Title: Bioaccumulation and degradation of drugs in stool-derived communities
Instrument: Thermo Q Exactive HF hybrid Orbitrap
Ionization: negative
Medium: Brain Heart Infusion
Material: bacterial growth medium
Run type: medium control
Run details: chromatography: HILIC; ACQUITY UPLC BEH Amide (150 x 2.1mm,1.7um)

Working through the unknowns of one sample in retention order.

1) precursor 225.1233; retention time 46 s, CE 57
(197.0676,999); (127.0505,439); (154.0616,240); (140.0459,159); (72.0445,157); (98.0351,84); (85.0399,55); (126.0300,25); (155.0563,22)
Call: Unknown. The spectrum may be mixed.

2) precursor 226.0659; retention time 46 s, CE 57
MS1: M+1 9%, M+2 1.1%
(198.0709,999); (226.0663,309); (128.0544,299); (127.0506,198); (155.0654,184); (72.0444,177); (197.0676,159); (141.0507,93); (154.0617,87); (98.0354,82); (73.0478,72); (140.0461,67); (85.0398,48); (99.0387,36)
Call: The ion is C8H9N4O4-. What was isolated is the M+1 isotope of that ion.

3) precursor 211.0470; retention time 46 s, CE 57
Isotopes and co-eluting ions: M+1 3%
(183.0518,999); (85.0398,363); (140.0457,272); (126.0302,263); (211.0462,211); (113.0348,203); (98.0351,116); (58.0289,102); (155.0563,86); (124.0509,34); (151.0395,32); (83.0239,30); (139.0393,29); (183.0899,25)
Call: Ion C7H7N4O4-, likely [M-H]- of C7H8N4O4; structure open.
Annotated peaks: 58.0289: C2H4NO- (loss of C5H3N3O3); 85.0398: C3H5N2O- (loss of C4H2N2O3); 98.0351: C3H4N3O- (loss of C4H3NO3); 113.0348: C4H5N2O2- (loss of C3H2N2O2); 126.0302: C4H4N3O2- (loss of C3H3NO2); 140.0457: C5H6N3O2- (loss of C2HNO2); 155.0563: C5H7N4O2- (loss of C2O2); 183.0518: C6H7N4O3- (loss of CO); 211.0462: C7H7N4O4- (precursor)

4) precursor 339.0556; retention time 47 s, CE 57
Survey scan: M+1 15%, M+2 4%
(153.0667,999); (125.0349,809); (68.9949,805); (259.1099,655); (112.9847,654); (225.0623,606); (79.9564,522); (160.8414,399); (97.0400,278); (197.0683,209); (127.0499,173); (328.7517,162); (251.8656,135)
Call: The ion is C10H10F3N4O6-. Another ion of the same compound would help confirm this.

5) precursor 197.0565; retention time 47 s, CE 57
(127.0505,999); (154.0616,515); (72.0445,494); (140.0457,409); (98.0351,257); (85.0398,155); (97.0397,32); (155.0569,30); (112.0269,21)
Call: Best ion formula, uncertain: C7H14ClO4-. Another ion of the same compound would help confirm this. Much of the strong signal is not assigned to this ion. The spectrum may be mixed.

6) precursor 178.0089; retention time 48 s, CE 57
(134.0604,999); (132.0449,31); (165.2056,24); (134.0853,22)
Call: Best ion formula, uncertain: C6H9ClNOS-. Another ion of the same compound would help confirm this. Much of the strong signal is not assigned to this ion. The spectrum may be mixed.

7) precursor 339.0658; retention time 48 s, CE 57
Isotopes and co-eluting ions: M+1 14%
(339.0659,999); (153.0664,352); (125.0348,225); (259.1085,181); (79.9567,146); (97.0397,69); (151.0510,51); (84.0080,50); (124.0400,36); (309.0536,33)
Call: Candidate ion formulas, none certain: C14H15N2O6S- 0.31. Precursor loses SO3 to 259.1085.

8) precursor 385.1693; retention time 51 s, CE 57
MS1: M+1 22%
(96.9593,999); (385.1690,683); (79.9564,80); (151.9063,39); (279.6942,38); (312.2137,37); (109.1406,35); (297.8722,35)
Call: Candidate ion formulas, none certain: C19H29O6S- 0.17.

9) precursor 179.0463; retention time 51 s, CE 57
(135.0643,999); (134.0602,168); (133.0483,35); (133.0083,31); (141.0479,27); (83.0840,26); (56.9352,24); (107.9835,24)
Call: Candidate ion formulas, none certain: C6H12O4P- 0.57. Top candidate: [M-H]- of C6H13O4P. The spectrum may be mixed.

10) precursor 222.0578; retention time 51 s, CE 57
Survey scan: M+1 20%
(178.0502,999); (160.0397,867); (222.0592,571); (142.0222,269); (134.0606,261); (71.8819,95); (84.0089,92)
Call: Candidate ion formulas, none certain: C11H9FNO3- 0.22.

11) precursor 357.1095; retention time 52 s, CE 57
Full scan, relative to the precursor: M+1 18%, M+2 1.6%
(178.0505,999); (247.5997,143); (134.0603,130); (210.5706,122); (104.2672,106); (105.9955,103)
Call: The ion is C18H17N2O6-. Another ion of the same compound would help confirm this.
Annotated peaks: 134.0603: C8H8NO-; 178.0505: C9H8NO3- (loss of C9H9NO3)

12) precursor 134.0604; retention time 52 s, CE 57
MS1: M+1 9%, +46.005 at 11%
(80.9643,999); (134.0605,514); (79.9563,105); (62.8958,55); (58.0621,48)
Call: Best ion formula, uncertain: C8H8NO-. Much of the strong signal is not assigned to this ion.

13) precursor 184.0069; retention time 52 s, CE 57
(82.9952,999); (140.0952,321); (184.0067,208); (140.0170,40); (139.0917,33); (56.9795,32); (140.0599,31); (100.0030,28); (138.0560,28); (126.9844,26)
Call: Likely 2-(thiophene-2-carbonylamino)acetic acid, O=C(O)CNC(=O)c1cccs1 (C7H7NO3S, [M-H]-). Class: Carboxylic acids and derivatives. The spectrum may be mixed.
Possible structures for C7H7NO3S [M-H]- (probability): 2-(thiophene-2-carbonylamino)acetic acid, O=C(O)CNC(=O)c1cccs1 0.76; something else 0.24
Annotated peaks: 82.9952: C4H3S- (loss of C3H3NO3); 184.0067: C7H6NO3S- (precursor)

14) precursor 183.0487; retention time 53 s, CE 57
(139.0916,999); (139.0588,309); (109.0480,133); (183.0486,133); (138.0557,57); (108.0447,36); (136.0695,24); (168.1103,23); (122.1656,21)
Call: Precursor loses CO2 to 139.0588. The spectrum may be mixed.

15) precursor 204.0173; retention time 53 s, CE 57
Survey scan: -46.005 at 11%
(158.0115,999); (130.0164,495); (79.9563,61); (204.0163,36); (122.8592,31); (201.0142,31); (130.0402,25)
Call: Candidate ion formulas, none certain: C6H7ClN3O3- 0.47. Precursor loses CH2O2 to 158.0115, C2H2O3 to 130.0164.
